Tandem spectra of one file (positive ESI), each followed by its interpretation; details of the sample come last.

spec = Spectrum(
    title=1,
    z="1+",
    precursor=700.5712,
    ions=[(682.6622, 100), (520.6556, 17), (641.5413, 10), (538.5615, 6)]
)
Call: Ion formula C40H78NO8+; adduct and structure open. A better scan would help confirm this. Much of the strong signal is not assigned to this ion. RT 52.2 min.

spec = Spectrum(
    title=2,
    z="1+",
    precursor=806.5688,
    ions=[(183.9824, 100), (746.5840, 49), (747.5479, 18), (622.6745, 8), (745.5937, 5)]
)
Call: Tentative composition C46H81NO8P+. A better scan would help confirm this. Much of the strong signal is not assigned to this ion. RT 52.8 min.

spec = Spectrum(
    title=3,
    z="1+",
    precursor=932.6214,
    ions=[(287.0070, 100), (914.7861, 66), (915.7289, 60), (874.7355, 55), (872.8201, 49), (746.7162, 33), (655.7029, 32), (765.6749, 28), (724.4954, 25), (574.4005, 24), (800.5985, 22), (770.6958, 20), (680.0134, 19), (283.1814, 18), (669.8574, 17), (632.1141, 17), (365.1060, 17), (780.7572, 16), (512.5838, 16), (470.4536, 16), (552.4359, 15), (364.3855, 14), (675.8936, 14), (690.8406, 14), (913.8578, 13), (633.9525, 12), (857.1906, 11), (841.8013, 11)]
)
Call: Tentative composition C49H91NO13P+. A better scan would help confirm this. Much of the strong signal is not assigned to this ion. RT 52.6 min.

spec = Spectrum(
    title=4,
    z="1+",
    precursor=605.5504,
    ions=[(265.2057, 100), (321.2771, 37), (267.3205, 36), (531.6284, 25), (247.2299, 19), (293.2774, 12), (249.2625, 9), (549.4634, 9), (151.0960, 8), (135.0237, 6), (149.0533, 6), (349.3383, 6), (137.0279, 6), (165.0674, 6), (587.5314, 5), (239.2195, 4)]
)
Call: Ion formula C39H73O4+; adduct and structure open. A better scan would help confirm this. RT 52.5 min.

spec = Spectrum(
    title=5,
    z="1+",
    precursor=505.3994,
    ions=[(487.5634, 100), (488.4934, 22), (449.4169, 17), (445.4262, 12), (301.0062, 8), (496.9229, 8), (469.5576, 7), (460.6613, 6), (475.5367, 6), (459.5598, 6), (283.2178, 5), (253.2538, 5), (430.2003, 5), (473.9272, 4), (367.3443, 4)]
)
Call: Tentative composition C30H53N2O4+. A better scan would help confirm this. RT 52.0 min.

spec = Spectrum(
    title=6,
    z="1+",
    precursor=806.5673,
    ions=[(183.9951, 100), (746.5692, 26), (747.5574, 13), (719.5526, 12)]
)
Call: Likely the lipid PC 38:6 (C46H80NO8P, [M+H]+). This ion alone may not settle the call. RT 51.8 min.
Peaks: m/z 747.5574 C44H78NO6P+•

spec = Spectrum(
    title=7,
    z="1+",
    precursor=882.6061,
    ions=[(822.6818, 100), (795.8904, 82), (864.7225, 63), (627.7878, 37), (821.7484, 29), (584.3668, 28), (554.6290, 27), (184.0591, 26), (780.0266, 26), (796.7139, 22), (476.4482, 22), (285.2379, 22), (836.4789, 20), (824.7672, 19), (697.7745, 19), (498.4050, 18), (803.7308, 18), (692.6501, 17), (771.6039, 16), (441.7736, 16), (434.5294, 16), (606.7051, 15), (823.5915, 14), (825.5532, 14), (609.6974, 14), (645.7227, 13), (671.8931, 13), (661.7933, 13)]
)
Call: Tentative composition C45H89NO13P+. Much of the strong signal is not assigned to this ion. RT 52.6 min.

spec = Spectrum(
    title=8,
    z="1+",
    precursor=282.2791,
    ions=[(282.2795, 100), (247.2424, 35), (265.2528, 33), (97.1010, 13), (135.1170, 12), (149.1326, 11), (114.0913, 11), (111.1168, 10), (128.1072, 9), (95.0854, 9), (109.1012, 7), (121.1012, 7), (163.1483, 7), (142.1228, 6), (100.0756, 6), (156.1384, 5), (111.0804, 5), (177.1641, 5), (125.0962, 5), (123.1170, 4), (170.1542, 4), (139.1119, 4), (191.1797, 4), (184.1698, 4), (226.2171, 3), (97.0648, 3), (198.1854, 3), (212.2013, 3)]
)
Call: A weak lead: FA 18:1 amide, C18H35NO, [M+H]+. RT 52.5 min.
Peaks: m/z 282.2795 precursor; m/z 265.2528 C18H33O+ (NH3 lost); m/z 247.2424 C18H31+ (H2O + NH3 lost); m/z 226.2171 C14H28NO+ (C4H8 lost); m/z 212.2013 C13H26NO+ (C5H10 lost); m/z 198.1854 C12H24NO+ (C6H12 lost); m/z 184.1698 C11H22NO+ (C7H14 lost); m/z 170.1542 C10H20NO+; m/z 156.1384 C9H18NO+; m/z 149.1326 C11H17+; m/z 142.1228 C8H16NO+; m/z 139.1119 C9H15O+; m/z 135.1170 C10H15+; m/z 128.1072 C7H14NO+; m/z 125.0962 C8H13O+; m/z 123.1170 C9H15+; m/z 121.1012 C9H13+; m/z 114.0913 C6H12NO+; m/z 111.1168 C8H15+; m/z 111.0804 C7H11O+; m/z 109.1012 C8H13+; m/z 100.0756 C5H10NO+; m/z 97.1010 C7H13+; m/z 97.0648 C6H9O+; m/z 95.0854 C7H11+

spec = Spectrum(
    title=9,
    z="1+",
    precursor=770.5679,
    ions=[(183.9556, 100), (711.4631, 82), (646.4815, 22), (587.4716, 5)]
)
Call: Tentative composition C43H81NO8P+. RT 51.9 min.
Peaks: m/z 646.4815 C35H69NO7P+

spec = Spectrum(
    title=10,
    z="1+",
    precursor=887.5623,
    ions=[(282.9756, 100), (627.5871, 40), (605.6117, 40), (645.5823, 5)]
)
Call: Tentative composition C45H85NaO13P+. A better scan would help confirm this. RT 52.8 min.

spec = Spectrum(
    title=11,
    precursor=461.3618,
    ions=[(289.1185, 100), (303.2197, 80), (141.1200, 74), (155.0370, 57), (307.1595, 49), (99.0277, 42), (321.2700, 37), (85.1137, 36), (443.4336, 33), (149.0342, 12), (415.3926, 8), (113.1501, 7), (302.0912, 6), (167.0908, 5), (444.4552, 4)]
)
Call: Tentative composition C29H49O4+. A better scan would help confirm this. Much of the strong signal is not assigned to this ion. RT 52.4 min.

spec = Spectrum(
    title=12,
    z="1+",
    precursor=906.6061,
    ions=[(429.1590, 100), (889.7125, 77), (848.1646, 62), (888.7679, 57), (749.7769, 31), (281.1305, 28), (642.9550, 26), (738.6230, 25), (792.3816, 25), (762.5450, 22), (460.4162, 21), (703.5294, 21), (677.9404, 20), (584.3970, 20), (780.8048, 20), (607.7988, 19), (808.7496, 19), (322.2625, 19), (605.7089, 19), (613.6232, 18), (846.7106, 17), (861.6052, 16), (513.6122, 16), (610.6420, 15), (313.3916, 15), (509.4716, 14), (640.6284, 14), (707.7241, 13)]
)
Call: Tentative composition C47H89NO13P+. RT 52.6 min.

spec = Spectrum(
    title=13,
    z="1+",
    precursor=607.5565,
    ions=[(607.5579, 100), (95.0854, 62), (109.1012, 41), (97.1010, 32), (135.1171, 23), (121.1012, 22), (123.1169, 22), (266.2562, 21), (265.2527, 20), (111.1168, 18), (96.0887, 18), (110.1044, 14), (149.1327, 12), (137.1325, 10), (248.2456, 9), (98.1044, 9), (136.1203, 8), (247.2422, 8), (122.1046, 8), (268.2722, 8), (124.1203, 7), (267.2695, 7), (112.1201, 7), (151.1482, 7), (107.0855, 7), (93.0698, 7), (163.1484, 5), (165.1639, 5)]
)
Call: Tentative composition C39H73O4+. RT 52.7 min.

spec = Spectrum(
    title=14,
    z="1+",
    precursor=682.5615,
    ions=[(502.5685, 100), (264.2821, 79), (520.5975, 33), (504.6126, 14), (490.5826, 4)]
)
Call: Ion formula C40H76NO7+; adduct and structure open. A better scan would help confirm this. RT 52.2 min.

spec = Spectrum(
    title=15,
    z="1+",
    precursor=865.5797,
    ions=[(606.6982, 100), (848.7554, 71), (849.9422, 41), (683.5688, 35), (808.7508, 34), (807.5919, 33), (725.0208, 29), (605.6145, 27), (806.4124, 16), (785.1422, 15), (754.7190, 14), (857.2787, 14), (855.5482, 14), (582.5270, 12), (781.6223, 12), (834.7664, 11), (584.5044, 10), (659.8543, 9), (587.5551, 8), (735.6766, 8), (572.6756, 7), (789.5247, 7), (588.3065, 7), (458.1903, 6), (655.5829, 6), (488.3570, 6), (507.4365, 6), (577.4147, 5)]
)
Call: Tentative composition C45H86O13P+. This ion alone may not settle the call. Much of the strong signal is not assigned to this ion. RT 52.7 min.

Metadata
Species: Homo sapiens
Mass spectrometer: LTQ Orbitrap Velos
This injection: treatment: icMERS-CoV infection; material: Calu-3 2B4 cells; method: lipidomics, positive mode; time: 18 hours
Title: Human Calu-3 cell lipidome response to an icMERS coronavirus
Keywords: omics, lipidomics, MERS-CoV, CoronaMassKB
